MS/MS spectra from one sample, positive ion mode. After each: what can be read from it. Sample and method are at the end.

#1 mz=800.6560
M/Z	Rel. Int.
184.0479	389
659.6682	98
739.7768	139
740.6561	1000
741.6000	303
Ion formula probably C46H91NO7P+. This scan alone may not settle the call. Retention 24.1 min.

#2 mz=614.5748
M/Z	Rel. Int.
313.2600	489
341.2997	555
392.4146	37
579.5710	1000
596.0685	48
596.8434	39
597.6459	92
Ion formula probably C37H76NO5+. This scan alone may not settle the call. Much of the strong signal is not assigned to this ion. Retention 24.4 min.

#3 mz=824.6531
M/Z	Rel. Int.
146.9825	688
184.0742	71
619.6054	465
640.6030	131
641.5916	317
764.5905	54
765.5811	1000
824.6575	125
Ion formula probably C46H92NNaO7P+. Retention 24.1 min.
Peak formulas, by exact mass: 146.9825 C2H5NaO4P+; 640.6030 C41H79NNaO2+ loss of C5H13O5P; 641.5916 C43H77O3+ loss of C3H15NNaO4P; 765.5811 C43H83NaO7P+ loss of C3H9N; 824.6575 precursor

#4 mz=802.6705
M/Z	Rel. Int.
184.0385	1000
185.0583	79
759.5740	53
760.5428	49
Ion C46H93NO7P+, likely [M+H]+ of C46H92NO7P; structure open. This scan alone may not settle the call. Retention 24.1 min.
Peak formulas, by exact mass: 184.0385 C4H11NO5P+; 185.0583 C5H14O5P+

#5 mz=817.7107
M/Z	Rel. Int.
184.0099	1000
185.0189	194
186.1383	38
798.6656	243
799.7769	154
Ion formula probably C47H96N2O6P+. What was isolated is the M+2 isotope of that ion. Retention 24.4 min.

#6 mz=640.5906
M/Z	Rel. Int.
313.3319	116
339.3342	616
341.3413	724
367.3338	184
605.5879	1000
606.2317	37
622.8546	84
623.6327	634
Ion formula C39H78NO5+; adduct and structure open. This scan alone may not settle the call. Much of the strong signal is not assigned to this ion. Retention 24.4 min.

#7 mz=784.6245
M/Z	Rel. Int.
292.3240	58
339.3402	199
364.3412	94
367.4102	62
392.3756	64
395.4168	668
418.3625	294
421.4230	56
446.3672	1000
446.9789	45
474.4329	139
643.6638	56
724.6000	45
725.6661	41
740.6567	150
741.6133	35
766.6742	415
Ion formula probably C45H87NO7P+. Retention 24.1 min.

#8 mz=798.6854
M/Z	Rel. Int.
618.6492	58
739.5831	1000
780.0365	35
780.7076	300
Ion formula probably C47H92NO8+. This scan alone may not settle the call. Much of the strong signal is not assigned to this ion. Retention 24.2 min.

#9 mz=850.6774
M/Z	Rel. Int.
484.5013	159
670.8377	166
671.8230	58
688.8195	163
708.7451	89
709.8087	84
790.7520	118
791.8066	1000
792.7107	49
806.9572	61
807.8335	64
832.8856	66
Ion formula probably C48H93NNaO9+. This ion alone may not settle the call. Retention 24.4 min.

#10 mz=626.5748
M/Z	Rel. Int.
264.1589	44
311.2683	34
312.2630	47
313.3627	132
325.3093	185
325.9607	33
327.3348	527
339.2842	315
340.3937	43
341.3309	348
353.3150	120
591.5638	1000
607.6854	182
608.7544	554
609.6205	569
Ion formula probably C38H76NO5+. Much of the strong signal is not assigned to this ion. Retention 24.0 min.

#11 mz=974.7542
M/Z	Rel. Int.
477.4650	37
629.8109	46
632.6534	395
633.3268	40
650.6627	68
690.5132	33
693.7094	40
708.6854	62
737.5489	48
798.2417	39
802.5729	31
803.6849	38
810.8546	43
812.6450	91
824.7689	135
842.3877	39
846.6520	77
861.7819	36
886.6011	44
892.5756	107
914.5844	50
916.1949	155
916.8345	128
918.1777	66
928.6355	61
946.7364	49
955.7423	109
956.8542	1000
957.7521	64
Ion formula probably C54H104NO13+. This scan alone may not settle the call. Much of the strong signal is not assigned to this ion. Retention 24.2 min.

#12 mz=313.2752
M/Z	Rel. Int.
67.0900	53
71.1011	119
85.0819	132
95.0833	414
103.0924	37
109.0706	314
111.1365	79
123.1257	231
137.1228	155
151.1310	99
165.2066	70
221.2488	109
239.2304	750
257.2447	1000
Ion formula C19H37O3+; adduct and structure open. This scan alone may not settle the call. Much of the strong signal is not assigned to this ion. Retention 24.4 min.

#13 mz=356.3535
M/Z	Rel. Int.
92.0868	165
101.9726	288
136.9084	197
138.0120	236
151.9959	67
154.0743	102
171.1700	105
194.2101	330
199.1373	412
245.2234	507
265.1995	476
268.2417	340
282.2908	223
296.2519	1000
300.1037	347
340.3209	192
Ion formula C22H46NO2+; adduct and structure open. Much of the strong signal is not assigned to this ion. Retention 24.3 min.

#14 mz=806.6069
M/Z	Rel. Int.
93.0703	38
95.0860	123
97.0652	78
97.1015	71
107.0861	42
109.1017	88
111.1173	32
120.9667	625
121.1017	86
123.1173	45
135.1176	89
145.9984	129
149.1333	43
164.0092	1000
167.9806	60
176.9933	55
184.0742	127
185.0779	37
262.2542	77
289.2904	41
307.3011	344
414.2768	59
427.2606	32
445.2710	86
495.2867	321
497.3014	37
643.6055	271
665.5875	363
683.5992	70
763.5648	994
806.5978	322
Ion formula probably C45H86NNaO7P+. Likely class: Glycerophospholipids. Retention 24.3 min.
Peak formulas, by exact mass: 95.0860 C7H11+; 97.0652 C6H9O+; 97.1015 C7H13+; 107.0861 C8H11+; 109.1017 C8H13+; 121.1017 C9H13+; 123.1173 C9H15+; 135.1176 C10H15+; 145.9984 C2H6NNaO3P+; 149.1333 C11H17+; 164.0092 C2H8NNaO4P+; 176.9933 C3H7NaO5P+; 262.2542 C18H32N+; 289.2904 C21H37+; 307.3011 C21H39O+; 414.2768 C20H42NNaO4P+; 445.2710 C21H43NaO6P+; 495.2867 C25H45NaO6P+; 665.5875 C43H78NaO3+ loss of C2H8NO4P; 683.5992 C43H80NaO4+ loss of C2H6NO3P; 763.5648 C43H81NaO7P+ loss of C2H5N

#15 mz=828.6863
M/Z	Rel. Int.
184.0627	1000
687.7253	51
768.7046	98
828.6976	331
Ion formula probably C48H95NO7P+. This scan alone may not settle the call. Much of the strong signal is not assigned to this ion. Retention 24.1 min.

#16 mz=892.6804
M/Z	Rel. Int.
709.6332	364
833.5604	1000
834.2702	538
Ion formula C50H96NNaO8P+; adduct and structure open. This scan alone may not settle the call. Much of the strong signal is not assigned to this ion. Retention 24.4 min.

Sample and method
Organism: Homo sapiens
Acquired on: LTQ Orbitrap Velos
Preparation in this study: Bligh-Dyer chloroform/methanol/water extraction with internal standards; reverse-phase CSH C18 LC-MS/MS on Velos Orbitrap, positive mode, 34 min gradient.
Study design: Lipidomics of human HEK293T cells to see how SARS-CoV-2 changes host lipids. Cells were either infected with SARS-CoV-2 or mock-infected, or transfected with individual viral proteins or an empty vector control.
Sample metadata: time: 48 h; material: cells; strain: HEK293T
Data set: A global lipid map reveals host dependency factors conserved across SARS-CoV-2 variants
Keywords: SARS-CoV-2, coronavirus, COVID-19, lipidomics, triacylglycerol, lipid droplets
